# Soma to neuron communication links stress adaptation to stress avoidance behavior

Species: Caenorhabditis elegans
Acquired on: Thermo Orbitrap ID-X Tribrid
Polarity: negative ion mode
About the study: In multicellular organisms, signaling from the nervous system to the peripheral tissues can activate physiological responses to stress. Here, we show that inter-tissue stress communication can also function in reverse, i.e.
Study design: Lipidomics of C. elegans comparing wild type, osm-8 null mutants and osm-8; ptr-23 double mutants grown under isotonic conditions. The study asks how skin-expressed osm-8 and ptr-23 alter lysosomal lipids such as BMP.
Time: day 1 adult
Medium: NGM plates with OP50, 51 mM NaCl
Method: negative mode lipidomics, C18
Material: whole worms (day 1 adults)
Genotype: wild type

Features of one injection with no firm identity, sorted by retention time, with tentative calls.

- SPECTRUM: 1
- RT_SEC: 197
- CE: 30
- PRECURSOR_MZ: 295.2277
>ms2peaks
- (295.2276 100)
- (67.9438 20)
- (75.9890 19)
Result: Ion formula probably C18H31O3-. Another ion of the same compound would help confirm this. The spectrum may be mixed.

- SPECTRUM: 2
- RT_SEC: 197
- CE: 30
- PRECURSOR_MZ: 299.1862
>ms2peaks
- (59.0139 100) "C2H3O2-"
- (217.0047 54)
- (87.0089 51) "C3H3O3-"
- (281.2105 46)
- (53.0231 39)
Result: Ion formula probably C16H27O5-. Estimated probability 0.57. The spectrum may be mixed.

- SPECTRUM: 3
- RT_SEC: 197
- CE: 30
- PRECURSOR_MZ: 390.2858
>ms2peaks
- (59.0138 100) "C2H3O2-"
- (268.2286 36) "C16H30NO2-"
- (102.0990 19)
- (70.9856 16)
- (124.8809 15)
- (121.0703 15)
Result: Ion formula probably C20H40NO6-. Estimated probability 0.79.

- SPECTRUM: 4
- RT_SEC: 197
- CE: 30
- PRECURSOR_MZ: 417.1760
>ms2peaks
- (59.0137 100) "C2H3O2-"
- (84.1092 18)
- (357.1927 17)
- (87.0089 17) "C3H3O3-"
- (97.0661 17) "C6H9O-"
- (274.9604 16)
Result: Ion formula C19H29O10-; adduct and structure open. This scan alone may not settle the call. Estimated probability 0.91. The spectrum may be mixed.

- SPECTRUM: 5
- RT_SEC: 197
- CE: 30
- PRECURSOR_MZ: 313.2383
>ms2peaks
- (59.0138 100) "C2H3O2-"
- (313.2380 74) "C18H33O4- precursor"
- (87.0087 35) "C3H3O3-"
- (139.8294 24)
- (52.0770 23)
- (74.9206 23)
- (84.8977 21)
Result: Ion formula probably C18H33O4-. Estimated probability 0.75. The spectrum may be mixed.

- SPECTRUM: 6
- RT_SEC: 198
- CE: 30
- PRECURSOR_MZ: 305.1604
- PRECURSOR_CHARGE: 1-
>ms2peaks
- (59.0139 100) "C2H3O2-"
- (113.0608 39) "C6H9O2-"
- (99.0450 32) "C5H7O2-"
- (108.0923 29)
- (120.1508 25)
Result: Ion formula probably C14H25O7-. Estimated probability 0.86.

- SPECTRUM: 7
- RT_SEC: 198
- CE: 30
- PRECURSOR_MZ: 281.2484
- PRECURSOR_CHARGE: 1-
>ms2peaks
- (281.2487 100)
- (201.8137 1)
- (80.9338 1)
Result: Ion formula probably C18H33O2-. This scan alone may not settle the call.

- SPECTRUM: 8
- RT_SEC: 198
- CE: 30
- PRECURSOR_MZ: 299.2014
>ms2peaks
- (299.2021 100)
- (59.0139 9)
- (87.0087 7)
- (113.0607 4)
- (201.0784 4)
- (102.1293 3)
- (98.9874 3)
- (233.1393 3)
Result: Ion formula probably C20H27O2-. The spectrum may be mixed.
